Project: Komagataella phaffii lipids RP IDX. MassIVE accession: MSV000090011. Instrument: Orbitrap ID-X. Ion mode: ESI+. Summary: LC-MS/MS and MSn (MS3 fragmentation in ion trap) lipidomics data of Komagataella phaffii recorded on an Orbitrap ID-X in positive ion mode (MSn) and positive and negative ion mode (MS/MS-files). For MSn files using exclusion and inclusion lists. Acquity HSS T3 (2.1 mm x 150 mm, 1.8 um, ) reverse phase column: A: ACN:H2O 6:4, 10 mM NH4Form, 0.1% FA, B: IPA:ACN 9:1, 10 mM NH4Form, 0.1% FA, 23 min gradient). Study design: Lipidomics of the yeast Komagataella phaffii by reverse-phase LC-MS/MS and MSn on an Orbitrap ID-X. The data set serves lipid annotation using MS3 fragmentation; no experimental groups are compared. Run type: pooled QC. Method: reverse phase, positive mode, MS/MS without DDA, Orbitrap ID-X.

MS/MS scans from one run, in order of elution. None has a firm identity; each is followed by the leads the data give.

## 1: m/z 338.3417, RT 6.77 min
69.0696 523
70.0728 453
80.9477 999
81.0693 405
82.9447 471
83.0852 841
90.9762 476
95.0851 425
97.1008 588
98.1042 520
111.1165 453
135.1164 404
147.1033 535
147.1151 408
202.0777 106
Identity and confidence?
Ion formula C22H44NO+; adduct and structure open.

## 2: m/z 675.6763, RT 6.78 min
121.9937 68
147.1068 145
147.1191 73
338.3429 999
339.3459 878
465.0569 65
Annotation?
Ion formula probably C44H87N2O2+. Another ion of the same compound would help confirm this. Much of the strong signal is not assigned to this ion.

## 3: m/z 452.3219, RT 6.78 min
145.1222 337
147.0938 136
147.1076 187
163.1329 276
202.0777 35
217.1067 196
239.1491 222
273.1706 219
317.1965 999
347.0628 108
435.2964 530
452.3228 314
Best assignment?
Ion formula probably C22H46NO8+.

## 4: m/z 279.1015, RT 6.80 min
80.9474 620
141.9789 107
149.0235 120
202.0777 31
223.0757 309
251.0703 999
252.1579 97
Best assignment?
Ion formula probably C18H15O3+. Estimated probability 0.67.
Peak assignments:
- m/z 149.0235 C8H5O3+
- m/z 223.0757 C15H11O2+
- m/z 251.0703 C16H11O3+

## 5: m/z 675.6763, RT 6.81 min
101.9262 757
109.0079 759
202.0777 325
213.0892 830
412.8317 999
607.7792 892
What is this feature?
Ion formula probably C44H87N2O2+. Another ion of the same compound would help confirm this. Much of the strong signal is not assigned to this ion.

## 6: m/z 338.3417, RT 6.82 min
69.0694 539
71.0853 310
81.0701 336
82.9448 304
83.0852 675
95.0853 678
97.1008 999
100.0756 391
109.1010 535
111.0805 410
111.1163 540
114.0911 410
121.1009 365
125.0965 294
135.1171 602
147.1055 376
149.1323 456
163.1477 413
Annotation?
A weak lead: FA 22:1 amide, C22H43NO, [M+H]+. Estimated probability 0.55.
Peak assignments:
- m/z 69.0694 C5H9+
- m/z 71.0853 C5H11+
- m/z 81.0701 C6H9+
- m/z 83.0852 C6H11+
- m/z 95.0853 C7H11+
- m/z 97.1008 C7H13+
- m/z 100.0756 C5H10NO+
- m/z 109.1010 C8H13+
- m/z 111.0805 C7H11O+
- m/z 111.1163 C8H15+
- m/z 114.0911 C6H12NO+
- m/z 121.1009 C9H13+
- m/z 125.0965 C8H13O+
- m/z 135.1171 C10H15+
- m/z 149.1323 C11H17+
- m/z 163.1477 C12H19+

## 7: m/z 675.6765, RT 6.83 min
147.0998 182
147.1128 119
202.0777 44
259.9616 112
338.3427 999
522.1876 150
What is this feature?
Ion formula C44H87N2O2+; adduct and structure open. Another ion of the same compound would help confirm this.

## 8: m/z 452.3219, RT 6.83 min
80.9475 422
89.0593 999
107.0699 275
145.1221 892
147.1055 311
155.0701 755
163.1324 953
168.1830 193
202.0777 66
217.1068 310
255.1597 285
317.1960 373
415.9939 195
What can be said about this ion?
Tentatively Bis[2-(2-butoxyethoxy)ethyl] hexandioate, CCCCOCCOCCOC(=O)CCCCC(=O)OCCOCCOCCCC (C22H42O8, [M+NH4]+). Estimated probability 0.67.
Possible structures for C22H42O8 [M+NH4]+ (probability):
- Bis[2-(2-butoxyethoxy)ethyl] hexandioate, CCCCOCCOCCOC(=O)CCCCC(=O)OCCOCCOCCCC (67%)
- bis[2-(2-butoxyethoxy)ethyl] 2-propylpropanedioate, CCCCOCCOCCOC(=O)C(CCC)C(=O)OCCOCCOCCCC (3%)
- not listed (30%)
Peak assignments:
- m/z 89.0593 C4H9O2+
- m/z 107.0699 C4H11O3+
- m/z 145.1221 C8H17O2+
- m/z 155.0701 C8H11O3+
- m/z 163.1324 C8H19O3+
- m/z 217.1068 C10H17O5+

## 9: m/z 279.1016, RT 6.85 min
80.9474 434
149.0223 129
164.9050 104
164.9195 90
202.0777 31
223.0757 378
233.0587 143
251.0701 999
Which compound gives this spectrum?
Ion formula probably C18H15O3+. Estimated probability 0.67.
Peak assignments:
- m/z 149.0223 C8H5O3+
- m/z 223.0757 C15H11O2+
- m/z 233.0587 C16H9O2+
- m/z 251.0701 C16H11O3+

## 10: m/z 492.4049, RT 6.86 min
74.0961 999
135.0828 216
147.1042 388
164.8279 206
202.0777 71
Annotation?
By mass alone: 74.0961 C4H12N+. Ranked ion formulas (unconfirmed): C30H54NO4+ (67% of fragment height). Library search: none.

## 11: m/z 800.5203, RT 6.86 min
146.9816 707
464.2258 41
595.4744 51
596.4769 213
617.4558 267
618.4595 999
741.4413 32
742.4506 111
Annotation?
A weak lead: PC 36:6, C44H76NO8P, [M+Na]+. Estimated probability 0.54.
Peak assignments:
- m/z 146.9816 C2H5NaO4P+
- m/z 596.4769 C33H68NNaO4P+
- m/z 617.4558 C41H61O4+
- m/z 618.4595 C35H66NNaO4P+

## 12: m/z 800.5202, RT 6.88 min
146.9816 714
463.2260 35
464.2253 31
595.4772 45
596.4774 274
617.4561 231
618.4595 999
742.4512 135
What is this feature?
A weak lead: PC 36:6, C44H76NO8P, [M+Na]+. Estimated probability 0.54.
Peak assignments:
- m/z 146.9816 C2H5NaO4P+
- m/z 617.4561 C41H61O4+
- m/z 618.4595 C35H66NNaO4P+
- m/z 742.4512 C41H68NaO8P+•

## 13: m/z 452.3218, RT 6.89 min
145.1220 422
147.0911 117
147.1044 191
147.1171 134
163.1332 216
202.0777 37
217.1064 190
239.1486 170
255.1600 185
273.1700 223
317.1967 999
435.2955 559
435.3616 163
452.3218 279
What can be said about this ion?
Ion formula probably C22H46NO8+. Estimated probability 0.84.
Peak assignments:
- m/z 145.1220 C8H17O2+
- m/z 147.1171 C11H15+
- m/z 163.1332 C8H19O3+
- m/z 217.1064 C10H17O5+
- m/z 239.1486 C10H23O6+
- m/z 435.2955 C22H43O8+
- m/z 452.3218 C22H46NO8+ precursor

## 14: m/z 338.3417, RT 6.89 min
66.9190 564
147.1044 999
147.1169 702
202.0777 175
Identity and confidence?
Ion formula probably C22H44NO+.

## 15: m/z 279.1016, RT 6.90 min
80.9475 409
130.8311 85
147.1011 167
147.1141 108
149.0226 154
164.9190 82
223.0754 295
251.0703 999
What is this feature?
Ion formula probably C18H15O3+. Estimated probability 0.67.
Peak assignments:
- m/z 149.0226 C8H5O3+
- m/z 223.0754 C15H11O2+
- m/z 251.0703 C16H11O3+

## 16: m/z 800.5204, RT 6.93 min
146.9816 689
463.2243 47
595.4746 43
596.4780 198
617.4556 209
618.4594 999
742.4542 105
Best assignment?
A weak lead: PC 36:6, C44H76NO8P, [M+Na]+. Estimated probability 0.54.
Peak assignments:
- m/z 146.9816 C2H5NaO4P+
- m/z 463.2243 C25H36O6P+
- m/z 617.4556 C41H61O4+
- m/z 618.4594 C35H66NNaO4P+
- m/z 742.4542 C41H68NaO8P+•

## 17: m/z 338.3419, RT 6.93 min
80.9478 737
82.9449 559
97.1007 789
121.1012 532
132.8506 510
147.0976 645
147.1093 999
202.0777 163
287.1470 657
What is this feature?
Ion formula C22H44NO+; adduct and structure open. A better scan would help confirm this. Much of the strong signal is not assigned to this ion.

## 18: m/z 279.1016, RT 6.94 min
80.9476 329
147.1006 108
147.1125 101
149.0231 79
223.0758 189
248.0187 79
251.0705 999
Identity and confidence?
Ion formula probably C18H15O3+. Estimated probability 0.67.
Peak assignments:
- m/z 149.0231 C8H5O3+
- m/z 223.0758 C15H11O2+
- m/z 251.0705 C16H11O3+

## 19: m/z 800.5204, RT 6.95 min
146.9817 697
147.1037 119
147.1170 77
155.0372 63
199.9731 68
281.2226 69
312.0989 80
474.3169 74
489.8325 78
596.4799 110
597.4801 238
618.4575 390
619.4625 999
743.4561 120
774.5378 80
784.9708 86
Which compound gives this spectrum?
C44H76NNaO8P+; most likely C44H76NO8P as [M+Na]+. No structure assigned. Class: Glycerophospholipids. A better scan would help confirm this. Estimated probability 0.88.
Peak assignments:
- m/z 146.9817 C2H5NaO4P+
- m/z 147.1037 C10H13N+•
- m/z 147.1170 C11H15+

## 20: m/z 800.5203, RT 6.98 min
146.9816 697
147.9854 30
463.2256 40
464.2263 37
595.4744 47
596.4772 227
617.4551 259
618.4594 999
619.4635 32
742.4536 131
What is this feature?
A weak lead: PC 36:6, C44H76NO8P, [M+Na]+. Estimated probability 0.54.
Peak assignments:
- m/z 146.9816 C2H5NaO4P+
- m/z 596.4772 C33H68NNaO4P+
- m/z 617.4551 C41H61O4+
- m/z 618.4594 C35H66NNaO4P+
- m/z 742.4536 C41H68NaO8P+•

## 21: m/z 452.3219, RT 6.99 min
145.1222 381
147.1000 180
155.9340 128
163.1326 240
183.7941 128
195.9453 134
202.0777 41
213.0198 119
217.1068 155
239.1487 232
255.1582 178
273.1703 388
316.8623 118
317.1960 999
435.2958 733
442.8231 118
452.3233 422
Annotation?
Ion formula probably C22H46NO8+. Much of the strong signal is not assigned to this ion.

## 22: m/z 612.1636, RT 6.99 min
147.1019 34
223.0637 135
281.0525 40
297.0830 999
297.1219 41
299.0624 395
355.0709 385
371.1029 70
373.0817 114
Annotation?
Likely siloxane background ion. A better scan would help confirm this. Estimated probability 0.93.

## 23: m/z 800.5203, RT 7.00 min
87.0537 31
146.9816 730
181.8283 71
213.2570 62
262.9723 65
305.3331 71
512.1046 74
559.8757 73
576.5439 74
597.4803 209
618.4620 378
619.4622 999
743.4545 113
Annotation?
C44H76NNaO8P+; most likely C44H76NO8P as [M+Na]+. No structure assigned. Class: Glycerophospholipids. A better scan would help confirm this. Estimated probability 0.88.
Peak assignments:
- m/z 146.9816 C2H5NaO4P+
- m/z 213.2570 C15H33+

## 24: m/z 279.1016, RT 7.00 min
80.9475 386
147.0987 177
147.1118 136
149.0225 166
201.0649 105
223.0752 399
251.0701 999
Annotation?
Ion formula probably C18H15O3+. Estimated probability 0.67.
Peak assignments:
- m/z 149.0225 C8H5O3+
- m/z 223.0752 C15H11O2+
- m/z 251.0701 C16H11O3+

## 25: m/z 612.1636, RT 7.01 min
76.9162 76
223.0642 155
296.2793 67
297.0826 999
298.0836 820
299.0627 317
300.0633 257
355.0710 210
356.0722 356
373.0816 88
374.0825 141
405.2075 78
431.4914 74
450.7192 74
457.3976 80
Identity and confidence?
Likely siloxane background ion. A better scan would help confirm this. Estimated probability 0.93.
